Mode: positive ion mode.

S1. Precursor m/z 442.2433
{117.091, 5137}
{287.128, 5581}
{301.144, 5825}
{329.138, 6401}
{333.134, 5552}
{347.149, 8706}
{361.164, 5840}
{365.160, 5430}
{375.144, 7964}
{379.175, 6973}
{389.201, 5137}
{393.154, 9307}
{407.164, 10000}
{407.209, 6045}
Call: C22H36NO8+; most likely C22H32O8 as [M+NH4]+. No structure assigned. Retention time: 7.1 min.

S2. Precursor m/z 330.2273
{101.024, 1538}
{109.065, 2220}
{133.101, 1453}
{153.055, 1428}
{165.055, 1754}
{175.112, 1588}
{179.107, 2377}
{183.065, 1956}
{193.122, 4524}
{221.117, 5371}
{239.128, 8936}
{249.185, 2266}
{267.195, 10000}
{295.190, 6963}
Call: Losses from the precursor: H2O + NH3 to 295.190. C17H32NO5+; most likely C17H28O5 as [M+NH4]+. No structure assigned. Retention time: 8.8 min.

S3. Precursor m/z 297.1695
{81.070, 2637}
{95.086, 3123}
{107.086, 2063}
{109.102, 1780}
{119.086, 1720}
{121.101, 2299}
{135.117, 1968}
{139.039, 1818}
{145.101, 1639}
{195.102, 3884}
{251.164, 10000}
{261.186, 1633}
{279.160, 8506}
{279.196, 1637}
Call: Losses from the precursor: H2O to 279.160, CH2O2 to 251.164, C6H10O5 to 135.117. The ion is C16H25O5+. Retention time: 9.5 min.

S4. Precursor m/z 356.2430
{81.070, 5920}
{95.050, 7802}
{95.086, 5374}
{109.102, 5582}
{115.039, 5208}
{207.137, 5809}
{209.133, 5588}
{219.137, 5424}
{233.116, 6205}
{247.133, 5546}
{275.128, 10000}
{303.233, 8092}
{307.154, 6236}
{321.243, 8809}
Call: The ion is C19H34NO5+. This ion alone may not settle the call. Retention time: 9.8 min.

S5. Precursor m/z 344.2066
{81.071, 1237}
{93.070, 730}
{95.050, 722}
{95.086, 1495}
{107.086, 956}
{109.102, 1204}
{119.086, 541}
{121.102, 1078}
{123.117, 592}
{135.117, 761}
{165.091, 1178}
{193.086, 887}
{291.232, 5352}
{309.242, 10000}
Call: Best ion formula, uncertain: C17H30NO6+. This ion alone may not settle the call. Some main peaks are unassigned, so the spectrum may be mixed. Retention time: 10.2 min.

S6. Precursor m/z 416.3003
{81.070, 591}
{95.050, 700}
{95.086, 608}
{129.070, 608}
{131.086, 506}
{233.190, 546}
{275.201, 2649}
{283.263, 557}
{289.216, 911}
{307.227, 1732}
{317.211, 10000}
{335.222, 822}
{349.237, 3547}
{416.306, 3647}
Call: C22H42NO6+; most likely C22H38O6 as [M+NH4]+. No structure assigned. Retention time: 10.6 min.

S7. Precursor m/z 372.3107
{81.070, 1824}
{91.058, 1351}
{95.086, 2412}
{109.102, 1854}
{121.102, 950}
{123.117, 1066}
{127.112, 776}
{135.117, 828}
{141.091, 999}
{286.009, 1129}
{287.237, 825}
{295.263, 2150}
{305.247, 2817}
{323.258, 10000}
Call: C21H42NO4+; most likely C21H38O4 as [M+NH4]+. No structure assigned. Retention time: 10.8 min.

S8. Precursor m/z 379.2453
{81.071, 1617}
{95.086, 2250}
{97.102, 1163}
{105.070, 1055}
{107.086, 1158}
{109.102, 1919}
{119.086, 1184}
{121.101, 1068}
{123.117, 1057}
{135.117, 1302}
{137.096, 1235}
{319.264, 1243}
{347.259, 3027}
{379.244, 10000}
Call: Fragments with one fitting formula: 109.102 C8H13+, 95.086 C7H11+, 81.071 C6H9+. No confident formula. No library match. Retention time: 10.9 min.

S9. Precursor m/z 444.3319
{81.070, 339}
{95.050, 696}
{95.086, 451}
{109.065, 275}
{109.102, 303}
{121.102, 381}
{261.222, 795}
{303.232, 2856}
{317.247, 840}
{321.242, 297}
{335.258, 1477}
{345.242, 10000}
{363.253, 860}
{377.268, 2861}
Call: C24H46NO6+; most likely C24H42O6 as [M+NH4]+. No structure assigned. Retention time: 10.9 min.

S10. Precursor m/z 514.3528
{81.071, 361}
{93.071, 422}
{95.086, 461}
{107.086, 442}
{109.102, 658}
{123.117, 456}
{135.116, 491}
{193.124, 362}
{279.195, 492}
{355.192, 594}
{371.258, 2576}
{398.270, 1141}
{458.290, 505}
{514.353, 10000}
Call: Best ion formula, uncertain: C31H48NO5+. Retention time: 11.1 min.

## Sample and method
Source given for the study: environmental samples
Mass spectrometer: Q Exactive
Preparation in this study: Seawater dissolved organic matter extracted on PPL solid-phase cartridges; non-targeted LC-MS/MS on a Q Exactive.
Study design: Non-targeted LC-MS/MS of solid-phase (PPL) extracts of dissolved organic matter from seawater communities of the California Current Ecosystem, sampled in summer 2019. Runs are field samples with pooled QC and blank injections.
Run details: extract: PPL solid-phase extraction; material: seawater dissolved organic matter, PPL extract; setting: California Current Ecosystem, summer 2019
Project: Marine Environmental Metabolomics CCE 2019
